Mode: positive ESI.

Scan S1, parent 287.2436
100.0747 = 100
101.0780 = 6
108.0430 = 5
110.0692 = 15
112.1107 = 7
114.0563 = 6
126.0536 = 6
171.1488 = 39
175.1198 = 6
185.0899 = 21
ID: Tentatively N1,N12-Diacetylspermine, CC(=O)NCCCNCCCCNCCCNC(C)=O (C14H30N4O2, [M+H]+). It comes off at 15 s.
Chance of each structure for C14H30N4O2 [M+H]+: N1,N12-Diacetylspermine, CC(=O)NCCCNCCCCNCCCNC(C)=O, p=0.63 | other, p=0.37
Annotated peaks: 100.0747 C5H10NO+ | 108.0430 C6H6NO+ | 110.0692 C5H8N3+ | 112.1107 C7H14N+ | 126.0536 C6H8NO2+ | 171.1488 C9H19N2O+

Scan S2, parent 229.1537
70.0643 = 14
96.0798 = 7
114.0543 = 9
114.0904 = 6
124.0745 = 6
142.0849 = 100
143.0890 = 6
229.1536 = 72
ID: Tentatively Tmap, CC(C(=O)N1CCCC1C(=O)[O-])[N+](C)(C)C (C11H21N2O3, [M]+). It comes off at 15 s.
Chance of each structure: Tmap, CC(C(=O)N1CCCC1C(=O)[O-])[N+](C)(C)C as [M]+, p=0.69 | C[N+](C)(C)CCC(=O)N1CCCC1C(=O)O as [M]+ (in silico), p=0.03 | other, p=0.28
Annotated peaks: 70.0643 C4H8N+ | 96.0798 C6H10N+ | 114.0543 C5H8NO2+ | 114.0904 C6H12NO+ | 124.0745 C7H10NO+ | 142.0849 C7H12NO2+ (C4H9NO lost) | 229.1536 C11H21N2O3+ (precursor)

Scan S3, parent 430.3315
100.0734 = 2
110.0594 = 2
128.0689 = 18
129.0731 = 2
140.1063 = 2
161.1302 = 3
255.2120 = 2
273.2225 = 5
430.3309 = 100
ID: Ion C27H44NO3+, likely [M+H]+ of C27H43NO3; structure open. Class: Steroids and steroid derivatives. It comes off at 250 s.
Annotated peaks: 110.0594 C6H8NO+ | 128.0689 C6H10NO2+ | 140.1063 C8H14NO+ | 161.1302 C12H17+ | 430.3309 C27H44NO3+ (precursor)

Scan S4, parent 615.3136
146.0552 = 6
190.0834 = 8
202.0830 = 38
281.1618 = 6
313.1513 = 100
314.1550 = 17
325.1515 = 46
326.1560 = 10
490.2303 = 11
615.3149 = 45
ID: Likely Urobilinogen, CCC1=C(C)C(Cc2[nH]c(Cc3[nH]c(CC4NC(=O)C(C)=C4CC)c(C)c3CCC(=O)O)c(CCC(=O)O)c2C)NC1=O (C33H44N4O6, [M+Na]+). Class: Tetrapyrroles and derivatives. It comes off at 321 s.
Chance of each structure for C33H44N4O6 [M+Na]+: Urobilinogen, CCC1=C(C)C(Cc2[nH]c(Cc3[nH]c(CC4NC(=O)C(C)=C4CC)c(C)c3CCC(=O)O)c(CCC(=O)O)c2C)NC1=O, p=0.72 | CCC1=C(C)C(Cc2[nH]c(Cc3[nH]c(CC4NC(=O)C(CC)=C4C)c(C)c3CCC(=O)O)c(CCC(=O)O)c2C)NC1=O, p=0.08 | other, p=0.20

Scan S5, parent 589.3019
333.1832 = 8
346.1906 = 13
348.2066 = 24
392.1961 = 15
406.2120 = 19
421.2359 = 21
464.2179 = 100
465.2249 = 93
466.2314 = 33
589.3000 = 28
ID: Ion C33H41N4O6+, likely [M+H]+ of C33H40N4O6; structure open. Class: Tetrapyrroles and derivatives. It comes off at 278 s.
Chance of each structure for C33H40N4O6 [M+H]+: CC=C1C(=CC2=NC(=Cc3[nH]c(CC4NC(=O)C(CC)=C4C)c(C)c3CCC(=O)O)C(CCC(=O)O)=C2C)NC(=O)C1C (in silico), p=0.13 | other, p=0.87
Annotated peaks: 333.1832 C23H25O2+ | 346.1906 C22H24N3O+ | 348.2066 C22H26N3O+ | 465.2249 C28H33O6+ | 589.3000 C33H41N4O6+ (precursor)

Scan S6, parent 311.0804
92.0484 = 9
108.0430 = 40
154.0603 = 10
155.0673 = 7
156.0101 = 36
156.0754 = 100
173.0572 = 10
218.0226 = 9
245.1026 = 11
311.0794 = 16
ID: Likely Sulfadimethoxine, COc1cc(NS(=O)(=O)c2ccc(N)cc2)nc(OC)n1 (C12H14N4O4S, [M+H]+). Class: Benzene and substituted derivatives. It comes off at 230 s.
Chance of each structure for C12H14N4O4S [M+H]+: Sulfadimethoxine, COc1cc(NS(=O)(=O)c2ccc(N)cc2)nc(OC)n1, p=0.79 | sulphamoprine, COc1cc(OC)nc(NS(=O)(=O)c2ccc(N)cc2)n1, p=0.09 | Sulfadoxine, COc1ncnc(NS(=O)(=O)c2ccc(N)cc2)c1OC, p=0.05 | other, p=0.07
Annotated peaks: 92.0484 C6H6N+ | 108.0430 C6H6NO+ | 154.0603 C6H8N3O2+ | 156.0101 C6H6NO2S+ | 156.0754 C6H10N3O2+ | 218.0226 C6H8N3O4S+ (C6H7N lost) | 245.1026 C12H13N4O2+ (H2O2S lost) | 311.0794 C12H15N4O4S+ (precursor)

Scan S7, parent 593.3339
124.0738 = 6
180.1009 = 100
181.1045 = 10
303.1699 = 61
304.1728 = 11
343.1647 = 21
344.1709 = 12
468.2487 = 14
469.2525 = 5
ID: Tentatively Urobilinogen, CCC1=C(C)C(Cc2[nH]c(Cc3[nH]c(CC4NC(=O)C(C)=C4CC)c(C)c3CCC(=O)O)c(CCC(=O)O)c2C)NC1=O (C33H44N4O6, [M+H]+). Class: Tetrapyrroles and derivatives. It comes off at 315 s.
Chance of each structure for C33H44N4O6 [M+H]+: Urobilinogen, CCC1=C(C)C(Cc2[nH]c(Cc3[nH]c(CC4NC(=O)C(C)=C4CC)c(C)c3CCC(=O)O)c(CCC(=O)O)c2C)NC1=O, p=0.69 | CCC1=C(C)C(Cc2[nH]c(Cc3[nH]c(CC4NC(=O)C(CC)=C4C)c(C)c3CCC(=O)O)c(CCC(=O)O)c2C)NC1=O, p=0.06 | other, p=0.25
Annotated peaks: 180.1009 C10H14NO2+

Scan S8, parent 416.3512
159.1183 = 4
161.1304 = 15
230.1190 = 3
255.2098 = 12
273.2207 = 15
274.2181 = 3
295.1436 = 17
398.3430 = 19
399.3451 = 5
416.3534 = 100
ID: Unknown. It comes off at 302 s.

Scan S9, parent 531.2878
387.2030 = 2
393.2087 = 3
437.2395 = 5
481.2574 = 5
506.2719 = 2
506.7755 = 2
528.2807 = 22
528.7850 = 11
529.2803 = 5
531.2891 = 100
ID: Unknown. It comes off at 227 s.

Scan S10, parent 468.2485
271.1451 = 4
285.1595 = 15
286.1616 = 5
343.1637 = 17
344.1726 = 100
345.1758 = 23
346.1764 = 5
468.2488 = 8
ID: Ion formula probably C26H34N3O5+. May be an in-source fragment. It comes off at 232 s.
Annotated peaks: 271.1451 C21H19+ | 343.1637 C19H23N2O4+ | 468.2488 C26H34N3O5+ (precursor)

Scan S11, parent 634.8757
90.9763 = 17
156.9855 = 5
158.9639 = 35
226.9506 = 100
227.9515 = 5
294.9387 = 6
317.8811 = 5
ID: Likely inorganic or metal-containing ion. It comes off at 703 s.

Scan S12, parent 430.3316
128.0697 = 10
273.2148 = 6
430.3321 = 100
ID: Composition C27H44NO3+; not identified further. This scan alone may not settle the call. It comes off at 252 s.
Annotated peaks: 128.0697 C6H10NO2+ | 430.3321 C27H44NO3+ (precursor)

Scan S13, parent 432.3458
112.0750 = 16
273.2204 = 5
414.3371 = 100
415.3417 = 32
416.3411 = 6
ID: Tentatively CC1CNC2C(C)C3C(CC4C5CCC6CC(O)CCC6(C)C5CCC43C)OC2(O)C1 or a related isomer (C27H45NO3, [M+H]+). Class: Steroids and steroid derivatives. It comes off at 270 s.
Chance of each structure for C27H45NO3 [M+H]+: CC1CNC2C(C)C3C(CC4C5CCC6CC(O)CCC6(C)C5CCC43C)OC2(O)C1, p=0.35 | CC1CNC2(CC1O)OC1CC3C4CCC5CC(O)CCC5(C)C4CCC3(C)C1C2C, p=0.06 | Peimine, CC1CCC2N(C1)CC1C3CC4C(CC(O)C5CC(O)CCC54C)C3CCC1C2(C)O, p=0.03 | other, p=0.56
Annotated peaks: 112.0750 C6H10NO+ | 273.2204 C19H29O+ | 414.3371 C27H44NO2+ (H2O lost)

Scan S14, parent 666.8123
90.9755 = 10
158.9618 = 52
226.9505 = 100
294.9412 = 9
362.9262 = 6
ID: Likely inorganic or metal-containing ion. It comes off at 697 s.

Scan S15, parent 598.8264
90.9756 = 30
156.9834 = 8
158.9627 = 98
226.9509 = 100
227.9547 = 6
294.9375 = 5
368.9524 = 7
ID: Likely inorganic or metal-containing ion. It comes off at 705 s.

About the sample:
Organism or sample type: Homo sapiens
Instrument: impact
Treatment: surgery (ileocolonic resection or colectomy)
Material: feces
Clinical group: Crohn's disease
Title: SEED Grants - IBD Fecal
Tags: GNPS, IBD, Fecal, Metabolomics
Accession: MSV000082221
